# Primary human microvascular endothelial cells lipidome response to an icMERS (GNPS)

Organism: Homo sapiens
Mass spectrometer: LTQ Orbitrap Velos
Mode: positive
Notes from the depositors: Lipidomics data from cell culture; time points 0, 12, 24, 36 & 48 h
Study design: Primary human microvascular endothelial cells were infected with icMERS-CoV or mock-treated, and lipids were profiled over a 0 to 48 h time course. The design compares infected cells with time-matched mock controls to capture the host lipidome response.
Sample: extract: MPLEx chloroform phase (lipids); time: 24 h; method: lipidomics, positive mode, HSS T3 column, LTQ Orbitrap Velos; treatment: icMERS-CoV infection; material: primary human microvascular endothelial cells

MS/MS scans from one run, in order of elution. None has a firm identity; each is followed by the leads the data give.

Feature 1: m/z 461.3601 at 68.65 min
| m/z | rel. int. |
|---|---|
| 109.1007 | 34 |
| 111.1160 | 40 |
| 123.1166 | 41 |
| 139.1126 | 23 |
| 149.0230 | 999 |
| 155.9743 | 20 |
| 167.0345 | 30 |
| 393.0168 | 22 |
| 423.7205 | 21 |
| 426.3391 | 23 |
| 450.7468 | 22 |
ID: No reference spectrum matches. Formula: undetermined.

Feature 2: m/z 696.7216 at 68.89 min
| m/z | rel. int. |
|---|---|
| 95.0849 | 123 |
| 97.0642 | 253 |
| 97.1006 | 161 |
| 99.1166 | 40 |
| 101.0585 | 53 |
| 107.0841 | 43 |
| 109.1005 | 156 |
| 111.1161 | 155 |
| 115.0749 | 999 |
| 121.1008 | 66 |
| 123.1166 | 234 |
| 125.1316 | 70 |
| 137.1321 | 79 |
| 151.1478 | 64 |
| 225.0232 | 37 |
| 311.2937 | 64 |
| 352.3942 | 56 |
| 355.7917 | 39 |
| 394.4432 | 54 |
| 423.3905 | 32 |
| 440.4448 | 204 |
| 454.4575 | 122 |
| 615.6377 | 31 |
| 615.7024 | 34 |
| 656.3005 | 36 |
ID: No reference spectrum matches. Formula: undetermined. Fragments with one fitting formula: 151.1478 C11H19+, 137.1321 C10H17+, 125.1316 C9H17+, 123.1166 C9H15+, 121.1008 C9H13+, 115.0749 C6H11O2+, 111.1161 C8H15+, 109.1005 C8H13+, 97.1006 C7H13+, 95.0849 C7H11+.

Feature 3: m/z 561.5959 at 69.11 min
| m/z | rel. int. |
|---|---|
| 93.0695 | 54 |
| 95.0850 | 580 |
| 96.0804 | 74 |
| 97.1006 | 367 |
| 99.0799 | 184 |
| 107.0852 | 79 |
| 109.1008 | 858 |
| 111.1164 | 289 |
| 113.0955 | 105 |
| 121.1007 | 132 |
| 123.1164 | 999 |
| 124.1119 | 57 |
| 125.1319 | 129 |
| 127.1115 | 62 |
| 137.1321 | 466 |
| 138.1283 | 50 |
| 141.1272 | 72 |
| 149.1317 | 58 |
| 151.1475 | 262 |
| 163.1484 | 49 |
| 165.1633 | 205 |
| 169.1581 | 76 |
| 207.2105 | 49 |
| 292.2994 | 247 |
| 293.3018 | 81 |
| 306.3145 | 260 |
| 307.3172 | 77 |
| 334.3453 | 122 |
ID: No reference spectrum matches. Formula: undetermined. Fragments with one fitting formula: 169.1581 C11H21O+, 165.1633 C12H21+, 151.1475 C11H19+, 149.1317 C11H17+, 141.1272 C9H17O+, 137.1321 C10H17+, 127.1115 C8H15O+, 125.1319 C9H17+, 124.1119 C8H14N+, 123.1164 C9H15+, 121.1007 C9H13+, 111.1164 C8H15+, 109.1008 C8H13+, 107.0852 C8H11+, 97.1006 C7H13+, 96.0804 C6H10N+, 95.0850 C7H11+, 93.0695 C7H9+.

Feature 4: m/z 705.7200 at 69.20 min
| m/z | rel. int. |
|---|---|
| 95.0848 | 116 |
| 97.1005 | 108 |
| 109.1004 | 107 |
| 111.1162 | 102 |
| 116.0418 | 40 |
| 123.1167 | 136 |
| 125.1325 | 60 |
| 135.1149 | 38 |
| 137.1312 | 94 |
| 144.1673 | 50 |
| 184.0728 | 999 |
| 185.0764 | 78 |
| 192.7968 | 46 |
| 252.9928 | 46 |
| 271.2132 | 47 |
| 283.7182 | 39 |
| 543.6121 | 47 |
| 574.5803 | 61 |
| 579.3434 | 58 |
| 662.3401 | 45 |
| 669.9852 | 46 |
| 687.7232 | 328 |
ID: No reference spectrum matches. Formula: undetermined. Fragments with one fitting formula: 137.1312 C10H17+, 125.1325 C9H17+, 123.1167 C9H15+, 111.1162 C8H15+, 109.1004 C8H13+, 97.1005 C7H13+, 95.0848 C7H11+.

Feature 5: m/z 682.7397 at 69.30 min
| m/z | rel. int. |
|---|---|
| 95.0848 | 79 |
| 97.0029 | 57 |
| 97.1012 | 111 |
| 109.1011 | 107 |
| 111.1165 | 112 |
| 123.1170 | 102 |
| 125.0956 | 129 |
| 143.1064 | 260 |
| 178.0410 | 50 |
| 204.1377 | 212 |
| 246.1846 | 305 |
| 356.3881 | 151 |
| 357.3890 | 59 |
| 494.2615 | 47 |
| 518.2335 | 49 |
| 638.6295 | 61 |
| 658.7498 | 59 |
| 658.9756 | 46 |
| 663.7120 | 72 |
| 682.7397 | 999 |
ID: Reads as inorganic or metal-containing ion. This scan alone may not settle the call. Confidence 0.77.

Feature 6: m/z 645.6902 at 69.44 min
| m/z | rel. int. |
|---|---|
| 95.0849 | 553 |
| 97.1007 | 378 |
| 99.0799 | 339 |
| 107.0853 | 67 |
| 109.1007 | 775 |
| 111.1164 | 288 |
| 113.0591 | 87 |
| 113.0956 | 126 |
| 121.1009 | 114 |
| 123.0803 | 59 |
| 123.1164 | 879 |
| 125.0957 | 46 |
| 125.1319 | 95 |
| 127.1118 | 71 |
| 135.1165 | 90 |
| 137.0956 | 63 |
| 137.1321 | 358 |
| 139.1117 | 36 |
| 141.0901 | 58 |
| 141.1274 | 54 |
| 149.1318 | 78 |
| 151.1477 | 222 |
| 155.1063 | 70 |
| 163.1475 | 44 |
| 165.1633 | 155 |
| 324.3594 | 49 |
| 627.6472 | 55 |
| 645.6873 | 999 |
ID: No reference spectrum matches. Formula: undetermined. Fragments with one fitting formula: 165.1633 C12H21+, 155.1063 C9H15O2+, 151.1477 C11H19+, 149.1318 C11H17+, 141.1274 C9H17O+, 137.1321 C10H17+, 137.0956 C9H13O+, 135.1165 C10H15+, 127.1118 C8H15O+, 125.1319 C9H17+, 125.0957 C8H13O+, 123.1164 C9H15+, 123.0803 C8H11O+, 121.1009 C9H13+, 113.0956 C7H13O+, 111.1164 C8H15+, 109.1007 C8H13+, 107.0853 C8H11+, 97.1007 C7H13+, 95.0849 C7H11+.

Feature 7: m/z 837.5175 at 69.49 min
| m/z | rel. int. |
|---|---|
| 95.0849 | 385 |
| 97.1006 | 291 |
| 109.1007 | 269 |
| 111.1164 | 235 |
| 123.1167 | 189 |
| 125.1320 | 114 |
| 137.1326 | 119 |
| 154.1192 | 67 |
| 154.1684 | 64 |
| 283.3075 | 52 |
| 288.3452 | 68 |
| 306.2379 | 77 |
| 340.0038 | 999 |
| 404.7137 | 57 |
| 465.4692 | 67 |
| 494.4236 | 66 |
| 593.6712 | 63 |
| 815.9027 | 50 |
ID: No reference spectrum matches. Formula: undetermined. Fragments with one fitting formula: 137.1326 C10H17+, 125.1320 C9H17+, 123.1167 C9H15+, 111.1164 C8H15+, 109.1007 C8H13+, 97.1006 C7H13+, 95.0849 C7H11+.

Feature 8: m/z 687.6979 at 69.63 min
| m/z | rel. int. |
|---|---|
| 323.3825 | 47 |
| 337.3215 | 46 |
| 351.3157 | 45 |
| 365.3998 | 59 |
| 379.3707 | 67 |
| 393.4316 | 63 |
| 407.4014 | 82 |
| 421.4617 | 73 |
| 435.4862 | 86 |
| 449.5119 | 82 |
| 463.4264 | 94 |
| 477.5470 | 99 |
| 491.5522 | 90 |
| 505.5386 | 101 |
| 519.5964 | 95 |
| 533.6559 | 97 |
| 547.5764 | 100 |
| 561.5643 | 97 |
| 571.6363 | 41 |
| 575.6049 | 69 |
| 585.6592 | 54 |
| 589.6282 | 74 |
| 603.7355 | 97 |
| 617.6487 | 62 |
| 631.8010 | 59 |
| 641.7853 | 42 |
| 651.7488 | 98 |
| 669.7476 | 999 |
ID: Reads as inorganic or metal-containing ion. Confidence 0.65.

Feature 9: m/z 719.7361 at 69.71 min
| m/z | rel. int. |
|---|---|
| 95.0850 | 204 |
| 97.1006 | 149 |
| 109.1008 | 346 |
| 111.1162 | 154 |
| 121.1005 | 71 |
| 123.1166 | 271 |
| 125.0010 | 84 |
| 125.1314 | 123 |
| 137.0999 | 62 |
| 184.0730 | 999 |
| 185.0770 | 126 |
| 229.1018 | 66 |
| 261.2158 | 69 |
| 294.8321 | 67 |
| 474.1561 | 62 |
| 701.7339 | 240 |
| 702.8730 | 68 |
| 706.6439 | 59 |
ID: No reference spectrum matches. Formula: undetermined. Fragments with one fitting formula: 125.1314 C9H17+, 123.1166 C9H15+, 121.1005 C9H13+, 111.1162 C8H15+, 109.1008 C8H13+, 97.1006 C7H13+, 95.0850 C7H11+.

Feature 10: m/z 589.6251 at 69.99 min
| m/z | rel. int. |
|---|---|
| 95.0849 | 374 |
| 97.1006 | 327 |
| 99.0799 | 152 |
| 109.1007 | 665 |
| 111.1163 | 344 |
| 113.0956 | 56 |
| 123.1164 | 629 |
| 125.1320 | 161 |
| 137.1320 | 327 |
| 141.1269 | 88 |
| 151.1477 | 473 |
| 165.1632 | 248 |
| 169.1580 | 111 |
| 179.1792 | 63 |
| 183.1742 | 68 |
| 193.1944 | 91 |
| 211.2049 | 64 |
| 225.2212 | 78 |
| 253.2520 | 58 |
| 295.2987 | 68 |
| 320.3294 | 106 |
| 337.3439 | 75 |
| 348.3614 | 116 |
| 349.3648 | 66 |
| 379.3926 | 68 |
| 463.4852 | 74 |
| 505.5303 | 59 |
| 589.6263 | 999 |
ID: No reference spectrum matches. Formula: undetermined. Fragments with one fitting formula: 165.1632 C12H21+, 151.1477 C11H19+, 141.1269 C9H17O+, 137.1320 C10H17+, 125.1320 C9H17+, 123.1164 C9H15+, 113.0956 C7H13O+, 111.1163 C8H15+, 109.1007 C8H13+, 97.1006 C7H13+, 95.0849 C7H11+.

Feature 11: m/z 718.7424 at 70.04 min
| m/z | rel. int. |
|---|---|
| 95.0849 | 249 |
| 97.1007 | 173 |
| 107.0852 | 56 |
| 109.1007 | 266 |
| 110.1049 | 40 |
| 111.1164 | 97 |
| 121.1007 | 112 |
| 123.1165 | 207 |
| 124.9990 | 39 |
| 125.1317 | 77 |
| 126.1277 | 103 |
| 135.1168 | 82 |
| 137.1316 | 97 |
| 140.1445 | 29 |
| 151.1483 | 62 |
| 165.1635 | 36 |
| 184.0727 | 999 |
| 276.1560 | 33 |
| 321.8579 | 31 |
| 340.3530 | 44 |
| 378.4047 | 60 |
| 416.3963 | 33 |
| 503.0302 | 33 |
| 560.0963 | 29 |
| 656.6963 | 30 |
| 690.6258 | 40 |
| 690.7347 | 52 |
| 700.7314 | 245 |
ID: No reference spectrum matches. Formula: undetermined. Fragments with one fitting formula: 151.1483 C11H19+, 137.1316 C10H17+, 135.1168 C10H15+, 126.1277 C8H16N+, 125.1317 C9H17+, 123.1165 C9H15+, 121.1007 C9H13+, 111.1164 C8H15+, 109.1007 C8H13+, 107.0852 C8H11+, 97.1007 C7H13+, 95.0849 C7H11+.

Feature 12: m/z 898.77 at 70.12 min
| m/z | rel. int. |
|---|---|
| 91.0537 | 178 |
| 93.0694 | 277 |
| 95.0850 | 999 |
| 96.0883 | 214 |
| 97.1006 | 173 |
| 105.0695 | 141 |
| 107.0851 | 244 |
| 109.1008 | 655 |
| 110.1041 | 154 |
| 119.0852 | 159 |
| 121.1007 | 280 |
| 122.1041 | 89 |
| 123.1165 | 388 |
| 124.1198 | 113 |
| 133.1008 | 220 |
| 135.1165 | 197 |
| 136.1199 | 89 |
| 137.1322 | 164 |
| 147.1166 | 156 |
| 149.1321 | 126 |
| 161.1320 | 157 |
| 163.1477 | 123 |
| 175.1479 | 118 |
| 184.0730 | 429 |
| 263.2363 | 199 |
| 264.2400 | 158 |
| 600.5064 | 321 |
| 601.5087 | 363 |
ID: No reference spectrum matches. Formula: undetermined. Fragments with one fitting formula: 163.1477 C12H19+, 161.1320 C12H17+, 149.1321 C11H17+, 147.1166 C11H15+, 137.1322 C10H17+, 135.1165 C10H15+, 133.1008 C10H13+, 123.1165 C9H15+, 121.1007 C9H13+, 119.0852 C9H11+, 109.1008 C8H13+, 107.0851 C8H11+, 105.0695 C8H9+, 97.1006 C7H13+, 95.0850 C7H11+, 93.0694 C7H9+, 91.0537 C7H7+. Often a marker: 91.0537 (benzyl or tropylium); isomers are possible.

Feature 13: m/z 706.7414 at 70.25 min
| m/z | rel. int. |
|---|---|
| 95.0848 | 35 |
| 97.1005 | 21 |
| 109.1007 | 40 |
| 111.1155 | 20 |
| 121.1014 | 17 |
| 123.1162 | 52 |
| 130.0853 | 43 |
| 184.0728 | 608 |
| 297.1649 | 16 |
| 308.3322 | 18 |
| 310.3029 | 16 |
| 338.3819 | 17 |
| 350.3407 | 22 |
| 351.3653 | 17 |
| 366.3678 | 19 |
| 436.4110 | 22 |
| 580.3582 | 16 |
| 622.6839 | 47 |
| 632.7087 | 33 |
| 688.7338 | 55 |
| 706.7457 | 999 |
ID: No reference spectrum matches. Formula: undetermined. Fragments with one fitting formula: 123.1162 C9H15+, 109.1007 C8H13+, 95.0848 C7H11+.

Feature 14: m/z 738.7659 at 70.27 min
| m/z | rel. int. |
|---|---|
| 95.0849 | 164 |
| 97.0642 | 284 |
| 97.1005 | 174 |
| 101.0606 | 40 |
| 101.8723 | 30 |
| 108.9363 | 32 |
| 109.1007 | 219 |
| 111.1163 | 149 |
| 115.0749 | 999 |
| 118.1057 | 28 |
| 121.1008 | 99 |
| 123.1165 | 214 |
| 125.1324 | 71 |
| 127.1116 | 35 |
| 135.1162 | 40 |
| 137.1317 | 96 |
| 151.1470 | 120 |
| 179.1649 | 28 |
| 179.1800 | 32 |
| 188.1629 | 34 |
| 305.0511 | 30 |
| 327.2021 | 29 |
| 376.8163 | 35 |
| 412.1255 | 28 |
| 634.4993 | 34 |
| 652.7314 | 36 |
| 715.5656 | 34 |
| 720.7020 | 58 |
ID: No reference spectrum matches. Formula: undetermined. Fragments with one fitting formula: 151.1470 C11H19+, 137.1317 C10H17+, 125.1324 C9H17+, 123.1165 C9H15+, 121.1008 C9H13+, 115.0749 C6H11O2+, 111.1163 C8H15+, 109.1007 C8H13+, 97.1005 C7H13+, 95.0849 C7H11+.

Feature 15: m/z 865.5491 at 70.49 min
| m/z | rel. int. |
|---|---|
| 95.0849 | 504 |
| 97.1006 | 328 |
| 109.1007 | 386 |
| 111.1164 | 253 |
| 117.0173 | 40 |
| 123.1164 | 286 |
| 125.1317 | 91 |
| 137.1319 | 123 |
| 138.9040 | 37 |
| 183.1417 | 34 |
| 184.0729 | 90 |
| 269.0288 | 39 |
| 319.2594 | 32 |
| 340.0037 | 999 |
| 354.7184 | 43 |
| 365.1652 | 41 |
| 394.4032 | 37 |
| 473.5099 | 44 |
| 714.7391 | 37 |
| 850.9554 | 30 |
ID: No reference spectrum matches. Formula: undetermined. Fragments with one fitting formula: 137.1319 C10H17+, 125.1317 C9H17+, 123.1164 C9H15+, 111.1164 C8H15+, 109.1007 C8H13+, 97.1006 C7H13+, 95.0849 C7H11+.

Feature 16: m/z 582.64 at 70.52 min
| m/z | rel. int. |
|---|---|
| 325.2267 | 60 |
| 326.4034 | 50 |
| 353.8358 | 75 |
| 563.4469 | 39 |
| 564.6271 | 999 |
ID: Reads as inorganic or metal-containing ion. Confidence 0.65.

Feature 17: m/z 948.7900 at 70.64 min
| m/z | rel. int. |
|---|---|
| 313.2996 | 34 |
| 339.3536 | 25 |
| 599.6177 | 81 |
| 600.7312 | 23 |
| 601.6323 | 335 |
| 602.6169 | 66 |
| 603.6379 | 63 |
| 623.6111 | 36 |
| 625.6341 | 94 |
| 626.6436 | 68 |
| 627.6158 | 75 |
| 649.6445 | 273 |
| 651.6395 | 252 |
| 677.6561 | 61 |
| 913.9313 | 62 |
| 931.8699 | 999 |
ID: Tentative composition C61H104NO6+. What was isolated is the M+2 isotope of that ion.

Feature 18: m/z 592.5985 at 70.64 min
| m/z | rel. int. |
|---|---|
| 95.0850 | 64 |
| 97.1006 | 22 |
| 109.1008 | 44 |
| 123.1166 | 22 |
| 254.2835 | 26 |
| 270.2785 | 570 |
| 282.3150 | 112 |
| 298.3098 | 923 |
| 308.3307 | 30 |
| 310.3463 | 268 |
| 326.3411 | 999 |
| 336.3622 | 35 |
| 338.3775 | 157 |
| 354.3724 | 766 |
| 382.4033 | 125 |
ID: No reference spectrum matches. Formula: undetermined. Fragments with one fitting formula: 95.0850 C7H11+.

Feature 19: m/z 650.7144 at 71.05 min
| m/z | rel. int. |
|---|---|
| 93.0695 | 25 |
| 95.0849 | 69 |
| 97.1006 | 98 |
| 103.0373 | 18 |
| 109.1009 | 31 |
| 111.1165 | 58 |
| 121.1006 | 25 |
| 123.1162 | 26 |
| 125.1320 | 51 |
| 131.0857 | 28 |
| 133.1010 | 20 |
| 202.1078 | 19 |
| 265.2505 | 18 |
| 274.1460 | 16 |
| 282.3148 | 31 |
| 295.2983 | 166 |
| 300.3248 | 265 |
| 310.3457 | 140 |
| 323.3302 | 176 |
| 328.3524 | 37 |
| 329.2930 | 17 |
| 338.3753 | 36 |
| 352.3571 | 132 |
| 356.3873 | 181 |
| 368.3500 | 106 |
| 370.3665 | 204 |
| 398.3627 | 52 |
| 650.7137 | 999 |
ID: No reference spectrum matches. Formula: undetermined. Fragments with one fitting formula: 133.1010 C10H13+, 131.0857 C10H11+, 125.1320 C9H17+, 123.1162 C9H15+, 121.1006 C9H13+, 111.1165 C8H15+, 109.1009 C8H13+, 97.1006 C7H13+, 95.0849 C7H11+, 93.0695 C7H9+.
